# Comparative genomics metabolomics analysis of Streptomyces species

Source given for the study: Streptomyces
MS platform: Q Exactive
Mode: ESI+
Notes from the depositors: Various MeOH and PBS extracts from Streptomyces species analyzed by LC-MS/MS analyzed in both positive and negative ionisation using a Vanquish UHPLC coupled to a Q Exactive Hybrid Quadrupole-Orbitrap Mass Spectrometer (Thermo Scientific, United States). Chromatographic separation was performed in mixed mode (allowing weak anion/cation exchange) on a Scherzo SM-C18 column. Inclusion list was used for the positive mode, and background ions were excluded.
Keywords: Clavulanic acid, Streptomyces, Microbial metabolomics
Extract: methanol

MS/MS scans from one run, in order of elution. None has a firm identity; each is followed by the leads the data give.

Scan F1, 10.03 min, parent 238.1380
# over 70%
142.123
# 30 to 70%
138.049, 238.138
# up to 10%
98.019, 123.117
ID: Low-mass fragments fit 123.117 C9H15+.

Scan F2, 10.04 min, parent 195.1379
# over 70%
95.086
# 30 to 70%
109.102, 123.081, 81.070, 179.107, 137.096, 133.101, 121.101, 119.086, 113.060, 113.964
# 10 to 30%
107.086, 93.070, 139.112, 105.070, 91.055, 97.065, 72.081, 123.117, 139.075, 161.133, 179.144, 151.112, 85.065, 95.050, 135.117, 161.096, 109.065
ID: Precursor loses C4H8 to 139.075, C2H4O2 to 135.117. Low-mass fragments fit 161.133 C12H17+, 139.112 C9H15O+, 137.096 C9H13O+, 135.117 C10H15+, 133.101 C10H13+, 123.117 C9H15+, 123.081 C8H11O+, 121.101 C9H13+, 119.086 C9H11+, 113.060 C6H9O2+, 109.102 C8H13+, 109.065 C7H9O+, 107.086 C8H11+, 105.070 C8H9+, 97.065 C6H9O+, 95.086 C7H11+, 95.050 C6H7O+, 93.070 C7H9+, 91.055 C7H7+, 85.065 C5H9O+, 81.070 C6H9+, 72.081 C4H10N+. Often a marker: 91.055 (benzyl or tropylium); isomers are possible.

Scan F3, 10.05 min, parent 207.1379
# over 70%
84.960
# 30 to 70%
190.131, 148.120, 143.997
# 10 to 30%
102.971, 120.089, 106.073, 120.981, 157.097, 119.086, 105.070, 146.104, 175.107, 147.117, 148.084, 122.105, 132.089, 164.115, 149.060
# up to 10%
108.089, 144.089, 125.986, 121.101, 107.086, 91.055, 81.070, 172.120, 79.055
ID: Ion formula C13H19O2+; adduct and structure open. A better scan would help confirm this. Much of the strong signal is not assigned to this ion.

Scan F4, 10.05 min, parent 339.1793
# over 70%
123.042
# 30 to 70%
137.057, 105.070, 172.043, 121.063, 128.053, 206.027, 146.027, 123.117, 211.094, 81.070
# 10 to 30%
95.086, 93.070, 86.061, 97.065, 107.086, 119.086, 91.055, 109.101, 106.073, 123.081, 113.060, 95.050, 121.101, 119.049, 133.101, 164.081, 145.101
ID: Low-mass fragments fit 145.101 C11H13+, 133.101 C10H13+, 123.117 C9H15+, 123.081 C8H11O+, 121.101 C9H13+, 119.086 C9H11+, 113.060 C6H9O2+, 109.101 C8H13+, 107.086 C8H11+, 105.070 C8H9+, 97.065 C6H9O+, 95.086 C7H11+, 95.050 C6H7O+, 93.070 C7H9+, 91.055 C7H7+, 86.061 C4H8NO+, 81.070 C6H9+. Often a marker: 91.055 (benzyl or tropylium); isomers are possible.

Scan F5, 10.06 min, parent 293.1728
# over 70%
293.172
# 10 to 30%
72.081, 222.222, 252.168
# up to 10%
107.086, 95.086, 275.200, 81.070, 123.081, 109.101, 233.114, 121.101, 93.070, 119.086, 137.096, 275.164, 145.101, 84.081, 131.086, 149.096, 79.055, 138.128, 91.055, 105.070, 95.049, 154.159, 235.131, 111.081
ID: Precursor loses H2O to 275.164. Low-mass fragments fit 154.159 C10H20N+, 145.101 C11H13+, 138.128 C9H16N+, 137.096 C9H13O+, 123.081 C8H11O+, 121.101 C9H13+, 111.081 C7H11O+, 109.101 C8H13+, 107.086 C8H11+, 95.086 C7H11+, 95.049 C6H7O+, 93.070 C7H9+, 91.055 C7H7+, 84.081 C5H10N+, 81.070 C6H9+, 79.055 C6H7+, 72.081 C4H10N+. Often a marker: 91.055 (benzyl or tropylium), 84.081 (lysine or pipecolate immonium); isomers are possible.

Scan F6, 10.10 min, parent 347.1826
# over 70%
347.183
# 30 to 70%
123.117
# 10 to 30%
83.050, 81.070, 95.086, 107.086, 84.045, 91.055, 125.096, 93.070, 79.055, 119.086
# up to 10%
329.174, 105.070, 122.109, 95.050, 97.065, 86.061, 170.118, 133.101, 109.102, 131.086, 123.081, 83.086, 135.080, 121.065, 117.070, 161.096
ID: Precursor loses H2O to 329.174. Low-mass fragments fit 170.118 C9H16NO2+, 135.080 C9H11O+, 133.101 C10H13+, 131.086 C10H11+, 125.096 C8H13O+, 123.117 C9H15+, 123.081 C8H11O+, 121.065 C8H9O+, 119.086 C9H11+, 117.070 C9H9+, 109.102 C8H13+, 107.086 C8H11+, 105.070 C8H9+, 97.065 C6H9O+, 95.086 C7H11+, 95.050 C6H7O+, 93.070 C7H9+, 91.055 C7H7+, 86.061 C4H8NO+, 84.045 C4H6NO+, 83.086 C6H11+, 83.050 C5H7O+, 81.070 C6H9+, 79.055 C6H7+. Often a marker: 91.055 (benzyl or tropylium), 84.045 (glutamate or glutamine fragment); isomers are possible.

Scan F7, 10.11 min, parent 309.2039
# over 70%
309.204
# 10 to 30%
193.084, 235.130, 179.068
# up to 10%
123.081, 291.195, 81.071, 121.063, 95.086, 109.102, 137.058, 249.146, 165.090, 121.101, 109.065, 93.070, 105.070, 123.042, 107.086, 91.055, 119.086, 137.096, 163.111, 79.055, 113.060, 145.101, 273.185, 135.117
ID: Tentative composition C16H30NaO4+. (p = 0.79).
Fragment ions: 79.055: C6H7+; 81.071: C6H9+; 91.055: C7H7+; 93.070: C7H9+; 95.086: C7H11+; 105.070: C8H9+; 107.086: C8H11+; 109.065: C7H9O+; 109.102: C8H13+; 113.060: C6H9O2+; 119.086: C9H11+; 121.063: C6H10NaO+; 121.101: C9H13+; 123.042: C5H8NaO2+; 123.081: C8H11O+; 135.117: C10H15+; 137.058: C6H10NaO2+; 137.096: C9H13O+; 145.101: C11H13+; 163.111: C11H15O+; 165.090: C8H14NaO2+; 179.068: C8H12NaO3+; 193.084: C9H14NaO3+; 235.130: C12H20NaO3+; 249.146: C13H22NaO3+; 291.195: C16H28NaO3+; 309.204: precursor

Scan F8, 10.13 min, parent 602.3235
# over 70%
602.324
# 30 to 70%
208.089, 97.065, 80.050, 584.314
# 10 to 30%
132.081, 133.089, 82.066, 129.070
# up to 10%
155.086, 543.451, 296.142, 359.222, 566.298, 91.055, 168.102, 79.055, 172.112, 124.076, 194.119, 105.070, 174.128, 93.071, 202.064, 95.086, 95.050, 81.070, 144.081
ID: Precursor loses H2O to 584.314. Low-mass fragments fit 174.128 C12H16N+, 155.086 C12H11+, 144.081 C10H10N+, 132.081 C9H10N+, 129.070 C10H9+, 124.076 C7H10NO+, 105.070 C8H9+, 97.065 C6H9O+, 95.086 C7H11+, 95.050 C6H7O+, 93.071 C7H9+, 91.055 C7H7+, 82.066 C5H8N+, 81.070 C6H9+, 80.050 C5H6N+, 79.055 C6H7+.
